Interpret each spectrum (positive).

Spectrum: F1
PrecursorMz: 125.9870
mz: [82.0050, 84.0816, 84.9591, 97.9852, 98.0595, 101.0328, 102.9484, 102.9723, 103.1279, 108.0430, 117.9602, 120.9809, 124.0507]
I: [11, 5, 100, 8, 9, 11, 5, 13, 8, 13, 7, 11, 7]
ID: Probably not a sample metabolite as such: calcium adduct ion, CaC3H4NO2+. Retention time: 2.9 min.

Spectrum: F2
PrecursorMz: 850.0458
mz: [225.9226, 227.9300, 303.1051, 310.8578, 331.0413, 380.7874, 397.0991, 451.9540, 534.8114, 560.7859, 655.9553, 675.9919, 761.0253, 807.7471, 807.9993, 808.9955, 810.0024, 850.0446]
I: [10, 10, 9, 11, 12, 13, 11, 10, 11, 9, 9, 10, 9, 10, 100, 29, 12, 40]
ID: Mass differences fit C3H6 to 807.9993. Retention time: 3.1 min.

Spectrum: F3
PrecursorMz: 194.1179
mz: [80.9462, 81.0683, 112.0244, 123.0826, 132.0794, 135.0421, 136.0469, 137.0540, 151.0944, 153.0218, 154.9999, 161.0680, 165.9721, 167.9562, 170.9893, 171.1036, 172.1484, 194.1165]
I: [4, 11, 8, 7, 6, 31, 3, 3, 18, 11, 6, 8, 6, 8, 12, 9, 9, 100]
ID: Ion formula C11H16NO2+; adduct and structure open. This scan alone may not settle the call. Retention time: 3.1 min.

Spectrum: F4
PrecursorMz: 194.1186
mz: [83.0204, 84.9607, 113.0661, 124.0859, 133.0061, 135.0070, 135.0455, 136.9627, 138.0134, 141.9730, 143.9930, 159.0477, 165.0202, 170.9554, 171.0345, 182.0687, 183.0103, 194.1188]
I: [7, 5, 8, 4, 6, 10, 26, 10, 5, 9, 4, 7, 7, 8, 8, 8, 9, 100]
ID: Ion formula probably C11H16NO2+. This scan alone may not settle the call. Retention time: 3.2 min.

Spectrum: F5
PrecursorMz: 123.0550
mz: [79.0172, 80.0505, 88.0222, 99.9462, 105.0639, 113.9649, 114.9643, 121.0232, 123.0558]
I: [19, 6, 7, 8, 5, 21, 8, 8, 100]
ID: Ion formula probably C6H7N2O+. This scan alone may not settle the call. Retention time: 3.2 min.

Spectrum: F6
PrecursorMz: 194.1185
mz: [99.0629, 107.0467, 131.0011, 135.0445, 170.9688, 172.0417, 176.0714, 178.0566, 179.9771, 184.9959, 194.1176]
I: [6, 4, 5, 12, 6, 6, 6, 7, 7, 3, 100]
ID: Ion formula probably C11H16NO2+. This scan alone may not settle the call. Retention time: 3.2 min.

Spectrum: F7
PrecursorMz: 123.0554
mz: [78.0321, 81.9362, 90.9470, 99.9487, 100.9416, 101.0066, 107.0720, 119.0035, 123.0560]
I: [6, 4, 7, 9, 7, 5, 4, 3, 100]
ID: Ion formula probably C6H7N2O+. Retention time: 3.2 min.

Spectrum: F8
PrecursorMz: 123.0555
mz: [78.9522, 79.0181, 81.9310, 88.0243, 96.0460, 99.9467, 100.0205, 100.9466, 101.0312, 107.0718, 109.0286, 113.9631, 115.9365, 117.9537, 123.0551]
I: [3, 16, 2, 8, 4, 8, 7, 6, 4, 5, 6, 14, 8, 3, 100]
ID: C6H7N2O+; most likely C6H6N2O as [M+H]+. No structure assigned. Retention time: 3.2 min.

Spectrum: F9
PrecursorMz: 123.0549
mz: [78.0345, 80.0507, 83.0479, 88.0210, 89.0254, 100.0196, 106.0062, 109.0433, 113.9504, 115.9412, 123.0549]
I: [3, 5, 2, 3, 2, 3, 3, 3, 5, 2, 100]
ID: Ion formula probably C6H7N2O+. Retention time: 3.3 min.

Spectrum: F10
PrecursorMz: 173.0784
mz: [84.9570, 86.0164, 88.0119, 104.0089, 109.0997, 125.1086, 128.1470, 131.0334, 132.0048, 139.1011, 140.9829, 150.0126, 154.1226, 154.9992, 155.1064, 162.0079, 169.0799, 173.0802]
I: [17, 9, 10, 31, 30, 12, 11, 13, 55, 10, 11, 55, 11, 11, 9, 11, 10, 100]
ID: Not annotated. Retention time: 3.3 min.

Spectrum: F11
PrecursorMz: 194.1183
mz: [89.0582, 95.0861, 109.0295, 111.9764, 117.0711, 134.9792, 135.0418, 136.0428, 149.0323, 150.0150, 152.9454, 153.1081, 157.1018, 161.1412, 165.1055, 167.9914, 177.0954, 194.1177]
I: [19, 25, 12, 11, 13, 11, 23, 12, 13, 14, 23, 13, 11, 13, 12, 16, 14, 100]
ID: Ion formula probably C11H16NO2+. This scan alone may not settle the call. Retention time: 3.4 min.

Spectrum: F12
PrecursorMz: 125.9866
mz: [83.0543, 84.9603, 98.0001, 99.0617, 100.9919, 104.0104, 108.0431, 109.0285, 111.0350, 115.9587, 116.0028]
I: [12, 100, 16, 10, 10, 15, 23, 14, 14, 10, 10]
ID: Reads as inorganic or metal-containing ion. This scan alone may not settle the call. Retention time: 3.5 min.

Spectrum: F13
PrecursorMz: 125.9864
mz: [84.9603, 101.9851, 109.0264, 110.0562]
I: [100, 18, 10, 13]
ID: Reads as inorganic or metal-containing ion. Retention time: 3.6 min.

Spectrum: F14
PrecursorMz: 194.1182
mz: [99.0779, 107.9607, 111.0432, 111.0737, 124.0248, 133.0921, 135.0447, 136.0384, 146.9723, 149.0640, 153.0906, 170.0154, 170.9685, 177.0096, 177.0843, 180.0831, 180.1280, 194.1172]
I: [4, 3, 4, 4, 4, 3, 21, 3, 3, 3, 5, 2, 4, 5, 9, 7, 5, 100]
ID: Ion formula probably C11H16NO2+. Retention time: 3.7 min.

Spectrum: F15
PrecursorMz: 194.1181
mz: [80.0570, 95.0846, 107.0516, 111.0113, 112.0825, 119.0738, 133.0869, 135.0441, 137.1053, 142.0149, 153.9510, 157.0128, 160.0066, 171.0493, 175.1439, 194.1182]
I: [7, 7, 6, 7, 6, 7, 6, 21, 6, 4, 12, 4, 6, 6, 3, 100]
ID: Ion formula probably C11H16NO2+. Retention time: 3.7 min.

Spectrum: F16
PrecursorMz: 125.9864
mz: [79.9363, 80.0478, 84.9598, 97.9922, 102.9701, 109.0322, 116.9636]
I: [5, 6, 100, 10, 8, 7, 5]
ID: Probably not a sample metabolite as such: calcium adduct ion, CaC3H4NO2+. Retention time: 3.7 min.

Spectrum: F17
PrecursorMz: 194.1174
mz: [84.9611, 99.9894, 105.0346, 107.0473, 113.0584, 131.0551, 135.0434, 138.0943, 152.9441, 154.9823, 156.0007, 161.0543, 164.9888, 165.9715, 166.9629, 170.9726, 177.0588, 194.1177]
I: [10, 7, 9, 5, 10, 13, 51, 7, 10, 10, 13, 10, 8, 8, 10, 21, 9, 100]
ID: Ion formula probably C11H16NO2+. Retention time: 3.7 min.

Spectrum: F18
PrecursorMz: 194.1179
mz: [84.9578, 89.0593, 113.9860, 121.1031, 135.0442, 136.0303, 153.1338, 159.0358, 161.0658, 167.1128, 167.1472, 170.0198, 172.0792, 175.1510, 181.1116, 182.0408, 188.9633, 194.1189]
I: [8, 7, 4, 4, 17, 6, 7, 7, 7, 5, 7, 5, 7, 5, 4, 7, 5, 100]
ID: Ion formula probably C11H16NO2+. Retention time: 3.7 min.

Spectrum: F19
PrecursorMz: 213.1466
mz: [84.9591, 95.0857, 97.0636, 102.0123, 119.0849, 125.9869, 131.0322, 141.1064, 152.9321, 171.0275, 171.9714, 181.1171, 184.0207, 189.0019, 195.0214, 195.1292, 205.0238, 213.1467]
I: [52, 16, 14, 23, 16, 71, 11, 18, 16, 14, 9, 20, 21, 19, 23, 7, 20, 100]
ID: Unknown. Retention time: 3.7 min.

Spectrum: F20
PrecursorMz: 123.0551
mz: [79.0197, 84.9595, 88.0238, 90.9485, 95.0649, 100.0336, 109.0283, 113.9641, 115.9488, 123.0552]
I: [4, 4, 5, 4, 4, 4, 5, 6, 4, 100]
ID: Ion formula probably C6H7N2O+. Retention time: 3.8 min.

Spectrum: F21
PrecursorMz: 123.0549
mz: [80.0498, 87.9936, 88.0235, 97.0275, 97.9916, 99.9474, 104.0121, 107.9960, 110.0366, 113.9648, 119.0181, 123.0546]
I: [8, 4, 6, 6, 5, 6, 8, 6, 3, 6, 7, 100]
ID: Ion formula probably C6H7N2O+. This scan alone may not settle the call. Retention time: 3.8 min.

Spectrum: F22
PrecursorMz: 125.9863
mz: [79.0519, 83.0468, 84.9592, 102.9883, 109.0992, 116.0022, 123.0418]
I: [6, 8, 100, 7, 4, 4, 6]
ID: Reads as inorganic or metal-containing ion. This scan alone may not settle the call. Retention time: 3.8 min.

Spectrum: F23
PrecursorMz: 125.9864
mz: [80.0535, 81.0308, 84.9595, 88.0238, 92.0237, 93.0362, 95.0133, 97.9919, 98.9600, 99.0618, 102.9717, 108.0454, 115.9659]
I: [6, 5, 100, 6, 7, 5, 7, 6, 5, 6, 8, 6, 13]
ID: Probably not a sample metabolite as such: calcium adduct ion, CaC3H4NO2+. Retention time: 4.0 min.

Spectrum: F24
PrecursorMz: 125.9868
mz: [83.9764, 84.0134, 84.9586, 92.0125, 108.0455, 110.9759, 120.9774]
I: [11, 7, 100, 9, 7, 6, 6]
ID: Reads as inorganic or metal-containing ion. Retention time: 4.0 min.

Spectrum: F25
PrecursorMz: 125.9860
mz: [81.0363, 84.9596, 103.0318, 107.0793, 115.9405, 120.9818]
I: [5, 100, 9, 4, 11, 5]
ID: Probably not a sample metabolite as such: calcium adduct ion, CaC3H4NO2+. Retention time: 4.0 min.

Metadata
Sample origin: Citrus sinensis
Acquired on: maXis 4G
Preparation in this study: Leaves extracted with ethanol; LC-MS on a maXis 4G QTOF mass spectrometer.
Sample metadata: method: maXis 4G LC-MS; material: leaf; extract: ethanol
Project: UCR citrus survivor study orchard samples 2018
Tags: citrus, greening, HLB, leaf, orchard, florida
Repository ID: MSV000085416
